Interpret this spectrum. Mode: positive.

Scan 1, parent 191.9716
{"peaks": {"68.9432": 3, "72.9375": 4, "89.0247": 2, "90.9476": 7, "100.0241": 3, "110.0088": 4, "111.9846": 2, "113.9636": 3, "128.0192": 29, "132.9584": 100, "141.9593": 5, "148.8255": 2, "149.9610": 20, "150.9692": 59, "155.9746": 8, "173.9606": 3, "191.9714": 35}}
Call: Likely inorganic or metal-containing ion. (p = 0.80). Elutes at 14.8 min.

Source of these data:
Organism or sample type: Slackia isoflavoniconvertens
Mass spectrometer: Q Exactive
Medium: PBS 1x enriched with chemical compounds
Setting: anaerobic
Extract: methanol-water 1:1
Time: 72 h
Method: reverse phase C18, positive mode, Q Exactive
Material: bacterial culture
Dataset: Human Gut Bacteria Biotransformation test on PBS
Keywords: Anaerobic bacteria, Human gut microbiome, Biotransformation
